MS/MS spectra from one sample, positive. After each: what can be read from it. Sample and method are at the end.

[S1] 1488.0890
{184.0735, 100} (C5H15NO4P+),
{125.0000, 21} (C2H6O4P+),
{1488.1034, 16} (C82H157N2O16P2+ precursor),
{782.5685, 16},
{706.5366, 15}
Call: Best ion formula, uncertain: C82H157N2O16P2+. Elutes at 3.8 min.

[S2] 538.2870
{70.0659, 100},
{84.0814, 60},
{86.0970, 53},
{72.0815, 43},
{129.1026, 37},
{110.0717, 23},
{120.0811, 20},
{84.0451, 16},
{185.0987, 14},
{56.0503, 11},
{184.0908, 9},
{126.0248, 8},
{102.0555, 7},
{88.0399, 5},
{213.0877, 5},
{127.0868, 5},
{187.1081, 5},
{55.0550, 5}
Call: By mass alone: 120.0811 C8H10N+, 110.0717 C5H8N3+, 102.0555 C4H8NO2+, 88.0399 C3H6NO2+, 86.0970 C5H12N+, 84.0814 C5H10N+, 84.0451 C4H6NO+, 72.0815 C4H10N+, 70.0659 C4H8N+, 56.0503 C3H6N+. No confident formula. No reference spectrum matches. Elutes at 2.3 min.

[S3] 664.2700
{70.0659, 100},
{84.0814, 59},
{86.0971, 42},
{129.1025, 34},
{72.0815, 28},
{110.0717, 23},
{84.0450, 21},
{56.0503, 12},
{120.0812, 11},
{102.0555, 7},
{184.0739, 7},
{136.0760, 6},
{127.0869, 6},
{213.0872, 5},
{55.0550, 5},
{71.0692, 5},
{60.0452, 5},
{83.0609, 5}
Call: By mass alone: 120.0812 C8H10N+, 110.0717 C5H8N3+, 102.0555 C4H8NO2+, 86.0971 C5H12N+, 84.0814 C5H10N+, 84.0450 C4H6NO+, 72.0815 C4H10N+, 70.0659 C4H8N+, 56.0503 C3H6N+, 55.0550 C4H7+. No confident formula. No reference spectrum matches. Elutes at 2.3 min.

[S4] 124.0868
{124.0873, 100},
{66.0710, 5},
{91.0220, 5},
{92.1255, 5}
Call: Best ion formula, uncertain: C6H10N3+. Elutes at 4.1 min.

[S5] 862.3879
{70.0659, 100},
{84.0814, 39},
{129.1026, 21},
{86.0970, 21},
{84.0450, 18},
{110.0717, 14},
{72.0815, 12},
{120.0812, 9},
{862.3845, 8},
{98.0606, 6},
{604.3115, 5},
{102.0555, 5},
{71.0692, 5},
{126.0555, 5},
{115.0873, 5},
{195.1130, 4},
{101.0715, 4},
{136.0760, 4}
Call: By mass alone: 120.0812 C8H10N+, 110.0717 C5H8N3+, 102.0555 C4H8NO2+, 98.0606 C5H8NO+, 86.0970 C5H12N+, 84.0814 C5H10N+, 84.0450 C4H6NO+, 72.0815 C4H10N+, 70.0659 C4H8N+. No confident formula. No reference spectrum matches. Elutes at 2.2 min.

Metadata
Species: Mus musculus
Mass spectrometer: Q Exactive Plus
Latitude and longitude as deposited: 35.19 N, 97.44 W
Extract: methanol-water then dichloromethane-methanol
Health: influenza
Material: lung tissue
Method: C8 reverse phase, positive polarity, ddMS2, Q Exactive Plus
Treatment: influenza A virus infection
Data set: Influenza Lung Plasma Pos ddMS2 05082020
